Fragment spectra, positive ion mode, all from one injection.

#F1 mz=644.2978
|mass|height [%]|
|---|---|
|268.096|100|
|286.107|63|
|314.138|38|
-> Best ion formula, uncertain: C36H42N3O8+. This ion alone may not settle the call. Eluted at 5.6 min.

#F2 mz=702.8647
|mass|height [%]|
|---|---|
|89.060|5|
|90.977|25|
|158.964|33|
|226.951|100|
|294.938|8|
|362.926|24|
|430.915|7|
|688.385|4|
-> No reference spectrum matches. Tentative formulas, best first: C14H15BrCl2N2NaO20+ (score 0.74, explains 63%). Top candidate: [M+Na]+ of C14H15BrCl2N2O20. Eluted at 8.0 min.

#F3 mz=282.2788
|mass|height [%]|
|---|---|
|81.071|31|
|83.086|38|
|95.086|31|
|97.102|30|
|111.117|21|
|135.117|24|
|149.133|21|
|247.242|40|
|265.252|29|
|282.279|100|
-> A weak lead: FA 18:1 amide, C18H35NO, [M+H]+. Confidence 0.52. Eluted at 5.9 min.
Peak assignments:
- m/z 81.071 C6H9+
- m/z 83.086 C6H11+
- m/z 95.086 C7H11+
- m/z 97.102 C7H13+
- m/z 111.117 C8H15+
- m/z 135.117 C10H15+
- m/z 149.133 C11H17+
- m/z 247.242 C18H31+
- m/z 282.279 precursor

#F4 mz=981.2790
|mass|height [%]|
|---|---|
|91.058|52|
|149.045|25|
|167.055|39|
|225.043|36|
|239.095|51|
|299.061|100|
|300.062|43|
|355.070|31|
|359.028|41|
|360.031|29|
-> Reads as siloxane background ion. Confidence 0.95. Eluted at 7.2 min.

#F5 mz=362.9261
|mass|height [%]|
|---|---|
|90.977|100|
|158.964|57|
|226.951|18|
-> Probably not a sample metabolite as such: salt cluster ion, C5H5O10Na6+. Confidence 0.94. Eluted at 5.8 min.

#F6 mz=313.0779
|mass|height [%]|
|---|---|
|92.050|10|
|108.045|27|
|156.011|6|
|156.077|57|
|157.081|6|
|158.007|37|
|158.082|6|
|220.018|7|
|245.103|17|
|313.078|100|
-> Tentatively Sulfadimethoxine, COc1cc(NS(=O)(=O)c2ccc(N)cc2)nc(OC)n1 (C12H14N4O4S, [M+H]+). Class: Benzene and substituted derivatives. What was isolated is the M+2 isotope of that ion. Confidence 0.67. Eluted at 4.3 min.

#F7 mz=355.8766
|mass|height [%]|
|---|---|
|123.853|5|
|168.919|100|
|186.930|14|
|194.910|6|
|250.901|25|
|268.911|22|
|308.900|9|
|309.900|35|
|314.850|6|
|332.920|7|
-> Reads as inorganic or metal-containing ion. Confidence 0.80. Eluted at 8.1 min.

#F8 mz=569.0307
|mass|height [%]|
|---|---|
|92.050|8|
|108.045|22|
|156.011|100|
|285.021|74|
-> Possibly a dimer of the ion at 285.021. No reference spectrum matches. Formula: undetermined. Eluted at 3.8 min.

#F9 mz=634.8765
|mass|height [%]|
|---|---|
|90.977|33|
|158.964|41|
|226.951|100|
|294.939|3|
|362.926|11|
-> Reads as inorganic or metal-containing ion. Confidence 0.80. Eluted at 8.0 min.

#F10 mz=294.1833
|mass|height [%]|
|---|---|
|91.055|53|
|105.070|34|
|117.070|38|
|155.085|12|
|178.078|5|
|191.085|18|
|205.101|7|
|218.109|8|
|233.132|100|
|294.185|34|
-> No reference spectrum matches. Formula: undetermined. Eluted at 4.9 min.

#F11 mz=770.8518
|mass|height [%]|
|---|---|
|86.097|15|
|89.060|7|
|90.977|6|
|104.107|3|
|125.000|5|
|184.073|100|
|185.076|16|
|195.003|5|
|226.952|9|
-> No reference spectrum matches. Formula: undetermined. Eluted at 8.0 min.

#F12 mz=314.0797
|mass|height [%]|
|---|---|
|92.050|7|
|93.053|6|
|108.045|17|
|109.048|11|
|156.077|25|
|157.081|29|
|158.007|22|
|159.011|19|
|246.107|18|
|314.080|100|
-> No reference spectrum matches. Formula: undetermined. Eluted at 4.4 min.

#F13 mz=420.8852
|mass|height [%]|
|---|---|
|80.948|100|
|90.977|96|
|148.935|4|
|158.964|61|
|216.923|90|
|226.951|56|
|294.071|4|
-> Reads as inorganic or metal-containing ion. Confidence 0.80. Eluted at 8.0 min.

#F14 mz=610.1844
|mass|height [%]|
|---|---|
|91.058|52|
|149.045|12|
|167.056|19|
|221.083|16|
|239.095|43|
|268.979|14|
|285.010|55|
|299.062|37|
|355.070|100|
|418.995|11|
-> Reads as siloxane background ion. Confidence 0.95. Eluted at 7.2 min.

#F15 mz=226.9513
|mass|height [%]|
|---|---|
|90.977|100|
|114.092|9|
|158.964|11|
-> Probably not a sample metabolite as such: salt cluster ion, C3H3O6Na4+. Confidence 0.97. Eluted at 2.6 min.

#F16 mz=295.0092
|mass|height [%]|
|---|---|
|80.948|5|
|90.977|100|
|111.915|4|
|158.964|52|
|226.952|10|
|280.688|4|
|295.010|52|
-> Reads as inorganic or metal-containing ion. Confidence 0.65. Eluted at 3.5 min.

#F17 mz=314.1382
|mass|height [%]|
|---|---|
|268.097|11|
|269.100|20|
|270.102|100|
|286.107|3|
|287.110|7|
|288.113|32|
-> Composition C18H20NO4+; not identified further. Some main peaks are unassigned, so the spectrum may be mixed. Eluted at 5.6 min.

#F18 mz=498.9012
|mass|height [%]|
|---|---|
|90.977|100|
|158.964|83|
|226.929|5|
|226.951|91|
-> Probably not a sample metabolite as such: salt cluster ion, C7H3O10F6Na6+. Confidence 0.96. Eluted at 7.3 min.

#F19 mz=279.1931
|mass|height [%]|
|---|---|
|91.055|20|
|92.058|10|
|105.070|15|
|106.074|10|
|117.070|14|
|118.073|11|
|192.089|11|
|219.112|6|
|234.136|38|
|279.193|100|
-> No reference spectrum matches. Formula: undetermined. Precursor loses C2H7N to 234.136. Eluted at 4.8 min.

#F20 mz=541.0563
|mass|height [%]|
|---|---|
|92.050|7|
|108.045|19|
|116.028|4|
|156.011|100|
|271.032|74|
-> Possibly a dimer of the ion at 271.032. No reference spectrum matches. Formula: undetermined. Eluted at 3.4 min.

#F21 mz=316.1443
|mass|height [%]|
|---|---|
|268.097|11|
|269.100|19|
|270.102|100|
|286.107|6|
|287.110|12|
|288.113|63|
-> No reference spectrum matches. Tentative formulas, best first: C20H18N3O+ (score 0.75, explains 54%). Top candidate: [M+H]+ of C20H17N3O. Assuming C20H18N3O+: peaks explained: 288.113 C18H14N3O+, 270.102 C18H12N3+. Precursor loses C2H4 to 288.113, C2H6O to 270.102. Eluted at 5.7 min.

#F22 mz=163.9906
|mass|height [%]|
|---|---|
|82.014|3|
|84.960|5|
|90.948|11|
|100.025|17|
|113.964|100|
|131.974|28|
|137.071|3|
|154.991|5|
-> Probably not a sample metabolite as such: iron adduct ion, FeC5H6N3+. Confidence 0.90. Eluted at 8.1 min.

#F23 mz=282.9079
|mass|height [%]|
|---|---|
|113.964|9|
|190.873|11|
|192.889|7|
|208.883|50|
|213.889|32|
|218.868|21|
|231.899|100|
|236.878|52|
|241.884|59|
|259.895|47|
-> Reads as inorganic or metal-containing ion. Confidence 0.80. Eluted at 8.1 min.

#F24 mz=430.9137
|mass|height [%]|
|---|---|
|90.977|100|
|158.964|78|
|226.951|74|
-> Probably not a sample metabolite as such: salt cluster ion, C6H6O12Na7+. Confidence 0.84. Eluted at 5.8 min.

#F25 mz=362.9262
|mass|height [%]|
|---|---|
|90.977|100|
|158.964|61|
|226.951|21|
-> Probably not a sample metabolite as such: salt cluster ion, C5H5O10Na6+. Confidence 0.94. Eluted at 7.7 min.

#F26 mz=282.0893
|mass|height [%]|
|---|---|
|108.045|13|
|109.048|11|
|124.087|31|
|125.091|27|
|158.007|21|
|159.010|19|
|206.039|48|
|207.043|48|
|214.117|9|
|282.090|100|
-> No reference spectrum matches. Formula: undetermined. Eluted at 3.3 min.

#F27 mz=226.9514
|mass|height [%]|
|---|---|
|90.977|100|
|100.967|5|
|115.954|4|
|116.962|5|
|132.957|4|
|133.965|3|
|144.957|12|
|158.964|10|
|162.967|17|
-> Reads as inorganic or metal-containing ion. Confidence 0.80. Eluted at 8.4 min.

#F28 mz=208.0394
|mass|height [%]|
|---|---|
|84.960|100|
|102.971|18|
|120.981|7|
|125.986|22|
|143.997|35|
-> Probably not a sample metabolite as such: calcium adduct ion, CaC7H10N3O2+. Confidence 0.80. Eluted at 8.1 min.

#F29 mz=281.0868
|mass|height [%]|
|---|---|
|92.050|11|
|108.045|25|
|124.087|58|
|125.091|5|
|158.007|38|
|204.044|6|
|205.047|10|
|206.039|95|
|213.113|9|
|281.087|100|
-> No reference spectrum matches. Formula: undetermined. Eluted at 3.3 min.

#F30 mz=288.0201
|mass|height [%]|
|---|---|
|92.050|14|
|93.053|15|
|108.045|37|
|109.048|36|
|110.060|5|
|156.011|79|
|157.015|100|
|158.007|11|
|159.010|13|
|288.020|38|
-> Composition C10H11ClN3O3S+; not identified further. Confidence 0.92. Eluted at 3.8 min.
Peak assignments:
- m/z 92.050 C6H6N+
- m/z 108.045 C6H6NO+
- m/z 110.060 C6H8NO+
- m/z 156.011 C6H6NO2S+
- m/z 159.010 C4H5N3O2S+•
- m/z 288.020 precursor

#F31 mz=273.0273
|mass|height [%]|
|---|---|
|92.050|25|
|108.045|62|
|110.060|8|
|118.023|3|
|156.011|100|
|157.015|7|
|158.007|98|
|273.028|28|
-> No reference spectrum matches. Formula: undetermined. Eluted at 3.5 min.

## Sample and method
Acquired on: Q Exactive
Run type: pooled QC
Method: positive mode
Project: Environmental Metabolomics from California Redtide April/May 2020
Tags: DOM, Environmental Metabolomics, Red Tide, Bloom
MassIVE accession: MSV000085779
